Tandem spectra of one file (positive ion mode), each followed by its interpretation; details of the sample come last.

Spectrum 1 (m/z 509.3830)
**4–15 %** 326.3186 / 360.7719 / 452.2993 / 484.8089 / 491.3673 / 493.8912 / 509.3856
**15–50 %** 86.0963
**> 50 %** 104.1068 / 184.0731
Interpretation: Fragments with one fitting formula: 104.1068 C5H14NO+, 86.0963 C5H12N+. It comes off at 7.0 min.

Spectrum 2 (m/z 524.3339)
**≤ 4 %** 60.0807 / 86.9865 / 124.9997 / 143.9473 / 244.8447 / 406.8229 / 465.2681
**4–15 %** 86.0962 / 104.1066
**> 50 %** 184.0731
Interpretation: C25H51NO8P+; most likely C25H50NO8P as [M+H]+. No structure assigned. Likely class: Glycerophospholipids. Confidence 0.82. It comes off at 7.0 min.
Annotated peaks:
- 86.0962 C5H12N+
- 104.1066 C5H14NO+
- 184.0731 C5H15NO4P+

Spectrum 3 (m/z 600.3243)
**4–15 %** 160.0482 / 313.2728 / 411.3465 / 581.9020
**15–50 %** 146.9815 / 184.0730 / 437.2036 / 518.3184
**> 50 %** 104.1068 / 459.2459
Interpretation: Fragments with one fitting formula: 104.1068 C5H14NO+. It comes off at 7.0 min.

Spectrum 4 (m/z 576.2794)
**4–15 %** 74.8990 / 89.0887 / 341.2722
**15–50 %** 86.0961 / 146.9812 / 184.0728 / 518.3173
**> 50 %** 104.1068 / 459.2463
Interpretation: Fragments with one fitting formula: 104.1068 C5H14NO+, 86.0961 C5H12N+. It comes off at 7.0 min.

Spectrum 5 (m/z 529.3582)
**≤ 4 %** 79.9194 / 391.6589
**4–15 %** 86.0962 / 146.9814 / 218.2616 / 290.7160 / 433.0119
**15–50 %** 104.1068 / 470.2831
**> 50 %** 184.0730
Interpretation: Fragments with one fitting formula: 104.1068 C5H14NO+, 86.0962 C5H12N+. The spectrum may be mixed. It comes off at 7.0 min.

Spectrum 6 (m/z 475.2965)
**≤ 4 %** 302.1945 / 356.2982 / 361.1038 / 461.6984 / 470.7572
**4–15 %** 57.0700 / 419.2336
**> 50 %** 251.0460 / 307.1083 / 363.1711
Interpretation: [M+H]+ of C28H43O4P; best candidate, uncertain: bis(2,4-ditert-butylphenyl) hydrogen phosphate, CC(C)(C)c1ccc(OP(=O)(O)Oc2ccc(C(C)(C)C)cc2C(C)(C)C)c(C(C)(C)C)c1. Likely class: Organic phosphoric acids and derivatives. Confidence 0.58. It comes off at 7.0 min.
Annotated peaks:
- 57.0700 C4H9+
- 251.0460 C12H12O4P+
- 307.1083 C16H20O4P+
- 363.1711 C20H28O4P+
- 419.2336 C24H36O4P+ loss of C4H8
Ranked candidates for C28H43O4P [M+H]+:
- bis(2,4-ditert-butylphenyl) hydrogen phosphate, CC(C)(C)c1ccc(OP(=O)(O)Oc2ccc(C(C)(C)C)cc2C(C)(C)C)c(C(C)(C)C)c1 (0.58)
- not listed (0.42)

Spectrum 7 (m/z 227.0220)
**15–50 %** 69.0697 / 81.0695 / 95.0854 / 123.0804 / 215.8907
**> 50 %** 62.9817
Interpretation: Fragments with one fitting formula: 69.0697 C5H9+. The spectrum may be mixed. It comes off at 7.1 min.

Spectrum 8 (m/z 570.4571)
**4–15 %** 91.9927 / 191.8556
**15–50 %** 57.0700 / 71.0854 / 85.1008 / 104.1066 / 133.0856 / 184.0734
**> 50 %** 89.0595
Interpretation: Ion formula probably C29H64NO9+. Confidence 0.63. It comes off at 7.1 min.
Annotated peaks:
- 57.0700 C4H9+
- 71.0854 C5H11+
- 85.1008 C6H13+
- 89.0595 C4H9O2+
- 133.0856 C6H13O3+
- 184.0734 C9H12O4+•

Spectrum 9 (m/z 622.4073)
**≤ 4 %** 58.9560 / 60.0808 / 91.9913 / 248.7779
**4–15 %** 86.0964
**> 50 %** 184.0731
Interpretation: Likely the lipid PC 23:1;O (C31H60NO9P, [M+H]+). Confidence 0.80. It comes off at 7.1 min.
Annotated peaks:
- 86.0964 C5H12N+
- 184.0731 C5H15NO4P+

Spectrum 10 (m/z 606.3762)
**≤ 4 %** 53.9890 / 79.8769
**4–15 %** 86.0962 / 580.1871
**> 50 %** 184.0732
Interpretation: Ion formula probably C30H57NO9P+. Likely class: Glycerophospholipids. Confidence 0.88. It comes off at 7.1 min.
Annotated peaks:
- 86.0962 C5H12N+
- 184.0732 C5H15NO4P+

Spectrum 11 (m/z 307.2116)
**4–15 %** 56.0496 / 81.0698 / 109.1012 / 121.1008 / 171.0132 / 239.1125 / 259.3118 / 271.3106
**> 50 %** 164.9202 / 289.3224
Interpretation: Fragments with one fitting formula: 81.0698 C6H9+, 56.0496 C3H6N+. The spectrum may be mixed. It comes off at 7.1 min.

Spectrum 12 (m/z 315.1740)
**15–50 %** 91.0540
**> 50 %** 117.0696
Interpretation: Ion formula probably C23H23O+. Confidence 0.78. It comes off at 7.2 min.
Annotated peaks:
- 91.0540 C7H7+
- 117.0696 C9H9+

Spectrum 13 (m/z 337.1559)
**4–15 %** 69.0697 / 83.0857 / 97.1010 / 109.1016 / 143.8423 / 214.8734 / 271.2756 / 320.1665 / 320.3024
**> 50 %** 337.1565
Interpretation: Ion formula probably C23H22NaO+. This ion alone may not settle the call. It comes off at 7.2 min.

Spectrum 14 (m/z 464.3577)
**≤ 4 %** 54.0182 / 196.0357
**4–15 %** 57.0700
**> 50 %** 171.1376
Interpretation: Likely Tetraethylene glycol di(2-ethylhexanoate), CCCCC(CC)C(=O)OCCOCCOCCOCCOC(=O)C(CC)CCCC or a close isomer (C24H46O7, [M+NH4]+). Confidence 0.81. It comes off at 7.2 min.
Annotated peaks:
- 57.0700 C4H9+
- 171.1376 C10H19O2+
Ranked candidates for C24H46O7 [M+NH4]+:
- Tetraethylene glycol di(2-ethylhexanoate), CCCCC(CC)C(=O)OCCOCCOCCOCCOC(=O)C(CC)CCCC (0.49)
- CCCCCCCC(=O)OCCOCCOCCOCCOC(=O)C(CC)CCCC (0.06)
- CC(C)CCCCC(=O)OCCOCCOCCOCCOC(=O)CCCCC(C)C (0.06)
- 2-[2-[2-(2-octanoyloxyethoxy)ethoxy]ethoxy]ethyl octanoate, CCCCCCCC(=O)OCCOCCOCCOCCOC(=O)CCCCCCC (0.04)
- not listed (0.35)

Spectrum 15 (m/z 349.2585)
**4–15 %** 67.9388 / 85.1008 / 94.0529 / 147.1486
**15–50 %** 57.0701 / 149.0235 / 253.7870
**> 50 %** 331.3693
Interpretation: Ion formula probably C18H37O6+. This scan alone may not settle the call. Much of the strong signal is not assigned to this ion. It comes off at 7.2 min.

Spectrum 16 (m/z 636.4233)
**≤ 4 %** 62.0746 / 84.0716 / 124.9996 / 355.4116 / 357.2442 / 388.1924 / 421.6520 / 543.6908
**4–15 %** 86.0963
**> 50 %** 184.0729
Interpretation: C32H63NO9P+; most likely C32H62NO9P as [M+H]+. No structure assigned. Likely class: Glycerophospholipids. Confidence 0.84. It comes off at 7.2 min.
Annotated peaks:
- 86.0963 C5H12N+
- 184.0729 C5H15NO4P+

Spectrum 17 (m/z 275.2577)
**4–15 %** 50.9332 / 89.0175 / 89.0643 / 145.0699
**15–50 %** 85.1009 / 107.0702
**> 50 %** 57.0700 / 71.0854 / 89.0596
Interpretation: Likely 2-(2-dodecoxyethoxy)ethanol, CCCCCCCCCCCCOCCOCCO or a close isomer (C16H34O3, [M+H]+). Likely class: Organooxygen compounds. Confidence 0.76. It comes off at 7.2 min.
Annotated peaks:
- 57.0700 C4H9+
- 71.0854 C5H11+
- 85.1009 C6H13+
- 107.0702 C4H11O3+
Ranked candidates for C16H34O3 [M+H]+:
- 2-(2-dodecoxyethoxy)ethanol, CCCCCCCCCCCCOCCOCCO (0.76)
- not listed (0.24)

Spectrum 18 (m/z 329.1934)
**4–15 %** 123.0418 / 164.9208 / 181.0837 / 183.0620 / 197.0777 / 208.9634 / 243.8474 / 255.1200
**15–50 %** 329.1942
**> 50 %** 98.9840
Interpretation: Tentative formulas, best first: C15H30NaO6+ 0.27. It comes off at 7.2 min.

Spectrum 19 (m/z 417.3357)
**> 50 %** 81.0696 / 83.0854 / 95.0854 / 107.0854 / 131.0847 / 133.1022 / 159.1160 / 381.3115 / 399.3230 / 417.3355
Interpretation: The ion is C27H45O3+. Likely class: Steroids and steroid derivatives. Confidence 0.99. It comes off at 7.2 min.
Annotated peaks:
- 81.0696 C6H9+
- 83.0854 C6H11+
- 95.0854 C7H11+
- 107.0854 C8H11+
- 131.0847 C10H11+
- 159.1160 C12H15+
- 417.3355 precursor
Ranked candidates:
- Calcitriol, C=C1C(=CC=C2CCCC3(C)C2CCC3C(C)CCCC(C)(C)O)CC(O)CC1O as [M+H]+ (0.25)
- Secalciferol, C=C1CCC(O)CC1=CC=C1CCCC2(C)C1CCC2C(C)CCC(O)C(C)(C)O as [M+H]+ (0.07)
- 7-keto-25-hydroxycholesterol, CC(CCCC(C)(C)O)C1CCC2C3C(=O)C=C4CC(O)CCC4(C)C3CCC12C as [M+H]+ (0.05)
- cholest-7-en-3beta,5alpha,6alpha,9alpha-tetrol, CC(C)CCCC(C)C1CCC2C3=CC(O)C4(O)CC(O)CCC4(C)C3(O)CCC21C as [M+H-H2O]+ (0.04)
- CC(C)CCC(O)C(C)(O)C1CCC2C3CC(=O)C4CC(O)CCC4(C)C3CCC21C as [M+H-H2O]+ (0.04)
- not listed (0.55)

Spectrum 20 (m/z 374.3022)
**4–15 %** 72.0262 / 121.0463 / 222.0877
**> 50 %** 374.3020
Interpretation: The ion is C22H41NNaO2+. This ion alone may not settle the call. It comes off at 7.2 min.

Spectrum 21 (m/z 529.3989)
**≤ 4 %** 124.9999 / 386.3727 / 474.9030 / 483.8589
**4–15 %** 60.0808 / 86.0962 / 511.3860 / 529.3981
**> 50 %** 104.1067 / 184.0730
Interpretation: Tentative formulas, best first: C32H53N2O4+ 0.83; C25H58N2O7P+ 0.14. Top candidate: [M+H]+ of C32H52N2O4. Under C32H53N2O4+: fragments: 104.1067 C5H14NO+, 86.0962 C5H12N+, 60.0808 C3H10N+. It comes off at 7.3 min.

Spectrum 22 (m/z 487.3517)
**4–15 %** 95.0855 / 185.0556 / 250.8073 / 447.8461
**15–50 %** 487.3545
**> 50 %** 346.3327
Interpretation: Tentative formulas, best first: C29H47N2O4+ 0.20. Losses from the precursor: C2H8NO4P to 346.3327. Fragments with one fitting formula: 95.0855 C7H11+. It comes off at 7.3 min.

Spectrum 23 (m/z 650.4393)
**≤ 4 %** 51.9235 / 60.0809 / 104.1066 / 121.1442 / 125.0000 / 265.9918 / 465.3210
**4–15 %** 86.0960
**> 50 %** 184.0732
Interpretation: Tentatively the lipid PC 25:1;O (C33H65NO9P, [M]+). Confidence 0.69. It comes off at 7.3 min.
Annotated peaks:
- 86.0960 C5H12N+
- 184.0732 C5H15NO4P+

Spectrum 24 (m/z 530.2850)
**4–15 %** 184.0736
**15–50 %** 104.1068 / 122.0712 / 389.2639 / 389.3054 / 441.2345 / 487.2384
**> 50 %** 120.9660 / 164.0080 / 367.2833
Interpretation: The ion is C24H46NNaO8P+. Likely class: Glycerophospholipids. Confidence 0.97. It comes off at 7.3 min.
Annotated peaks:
- 104.1068 C5H14NO+
- 164.0080 C2H8NNaO4P+
- 367.2833 C22H39O4+
- 389.2639 C22H38NaO4+

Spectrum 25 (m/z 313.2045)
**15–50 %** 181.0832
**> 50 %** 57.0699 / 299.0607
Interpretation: Likely siloxane background ion. Confidence 0.95. It comes off at 7.3 min.

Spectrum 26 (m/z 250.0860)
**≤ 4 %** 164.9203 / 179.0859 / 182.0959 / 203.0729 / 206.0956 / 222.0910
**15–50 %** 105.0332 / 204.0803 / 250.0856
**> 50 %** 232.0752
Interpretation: [M+H]+ of C16H11NO2; best candidate, uncertain: 2-Cyano-3,3-diphenylacrylic acid, N#CC(C(=O)O)=C(c1ccccc1)c1ccccc1. Confidence 0.68. It comes off at 7.4 min.
Annotated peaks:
- 105.0332 C7H5O+
- 204.0803 C15H10N+ loss of CH2O2
- 232.0752 C16H10NO+ loss of H2O
- 250.0856 precursor
Ranked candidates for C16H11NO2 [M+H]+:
- 2-Cyano-3,3-diphenylacrylic acid, N#CC(C(=O)O)=C(c1ccccc1)c1ccccc1 (0.68)
- not listed (0.32)

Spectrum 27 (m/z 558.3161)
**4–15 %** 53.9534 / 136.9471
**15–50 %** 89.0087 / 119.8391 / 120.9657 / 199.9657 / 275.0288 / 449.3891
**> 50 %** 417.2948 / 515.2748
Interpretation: The ion is C26H50NNaO8P+. This ion alone may not settle the call. It comes off at 7.4 min.

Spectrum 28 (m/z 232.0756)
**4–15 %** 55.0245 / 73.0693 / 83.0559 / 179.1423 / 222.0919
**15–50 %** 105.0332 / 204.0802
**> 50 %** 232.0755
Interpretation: The ion is C16H10NO+. This scan alone may not settle the call. Confidence 0.98. It comes off at 7.4 min.
Annotated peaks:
- 105.0332 C7H5O+
- 204.0802 C15H10N+ loss of CO
- 232.0755 precursor
Ranked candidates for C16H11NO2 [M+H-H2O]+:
- Benzoxiquine, O=C(Oc1cccc2cccnc12)c1ccccc1 (0.13)
- not listed (0.87)

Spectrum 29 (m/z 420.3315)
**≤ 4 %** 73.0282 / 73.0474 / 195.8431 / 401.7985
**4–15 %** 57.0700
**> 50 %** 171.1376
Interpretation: Likely Triethylene glycol bis(2-ethylhexanoate), CCCCC(CC)C(=O)OCCOCCOCCOC(=O)C(CC)CCCC (C22H42O6, [M+NH4]+). Confidence 0.86. It comes off at 7.4 min.
Annotated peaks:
- 57.0700 C4H9+ from *CCCC
- 171.1376 C10H19O2+ from *CCOC(=O)C(CC)CCCC
Ranked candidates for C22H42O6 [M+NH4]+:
- Triethylene glycol bis(2-ethylhexanoate), CCCCC(CC)C(=O)OCCOCCOCCOC(=O)C(CC)CCCC (0.86)
- not listed (0.14)

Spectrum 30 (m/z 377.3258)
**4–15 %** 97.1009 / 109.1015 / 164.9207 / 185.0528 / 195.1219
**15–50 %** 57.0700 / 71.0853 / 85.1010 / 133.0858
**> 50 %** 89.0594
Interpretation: [M+H]+ of C21H44O5; a weak lead is 2-[2-[2-(2-tridecoxyethoxy)ethoxy]ethoxy]ethanol, CCCCCCCCCCCCCOCCOCCOCCOCCO or something close to it. Likely class: Organooxygen compounds. Confidence 0.52. It comes off at 7.5 min.
Annotated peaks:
- 57.0700 C4H9+
- 71.0853 C5H11+
- 85.1010 C6H13+
- 97.1009 C7H13+
- 109.1015 C8H13+
- 195.1219 C8H19O5+
Ranked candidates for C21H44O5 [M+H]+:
- 2-[2-[2-(2-tridecoxyethoxy)ethoxy]ethoxy]ethanol, CCCCCCCCCCCCCOCCOCCOCCOCCO (0.34)
- not listed (0.66)

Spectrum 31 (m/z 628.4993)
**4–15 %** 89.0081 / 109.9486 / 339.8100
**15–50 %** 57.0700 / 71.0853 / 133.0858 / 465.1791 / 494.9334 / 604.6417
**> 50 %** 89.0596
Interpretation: C32H70NO10+; most likely C32H66O10 as [M+NH4]+. No structure assigned. Likely class: Organooxygen compounds. This scan alone may not settle the call. Confidence 0.92. It comes off at 7.5 min.
Annotated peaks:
- 57.0700 C4H9+
- 71.0853 C5H11+
- 89.0596 C4H9O2+
- 133.0858 C6H13O3+
Ranked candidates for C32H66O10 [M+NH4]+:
- CCCCCCCCCCCCCCOCCOCCOCCOCCOCCOCCOCCOCCOCCO (0.45)
- not listed (0.55)

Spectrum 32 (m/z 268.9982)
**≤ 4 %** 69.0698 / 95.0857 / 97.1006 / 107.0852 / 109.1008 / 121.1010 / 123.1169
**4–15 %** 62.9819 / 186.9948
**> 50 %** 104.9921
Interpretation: Reads as salt cluster ion (C6H9O6Na4+). Confidence 0.97. It comes off at 7.5 min.

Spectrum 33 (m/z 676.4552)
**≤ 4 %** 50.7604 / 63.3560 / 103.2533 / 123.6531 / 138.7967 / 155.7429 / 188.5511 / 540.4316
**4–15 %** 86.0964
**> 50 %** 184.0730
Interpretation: Tentatively the lipid PS 29:0 (C35H68NO10P, [M+H-H2O]+). Confidence 0.64. It comes off at 7.5 min.
Annotated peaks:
- 86.0964 C5H12N+
- 184.0730 C5H15NO4P+

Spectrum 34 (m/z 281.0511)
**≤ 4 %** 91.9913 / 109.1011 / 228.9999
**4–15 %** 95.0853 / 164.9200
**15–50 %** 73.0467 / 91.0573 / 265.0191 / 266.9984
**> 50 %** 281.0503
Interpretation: Likely siloxane background ion. Confidence 0.95. It comes off at 7.5 min.

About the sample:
Organism or sample type: Homo sapiens
Instrument: Thermo Q Exactive Orbitrap
Preparation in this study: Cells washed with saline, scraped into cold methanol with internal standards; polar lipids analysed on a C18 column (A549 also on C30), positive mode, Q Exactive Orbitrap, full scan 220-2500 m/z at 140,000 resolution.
Sample metadata: genotype: wild type; strain: A549; time: 24 hours; material: lung cancer cells; method: reversed phase C18, positive mode
Study: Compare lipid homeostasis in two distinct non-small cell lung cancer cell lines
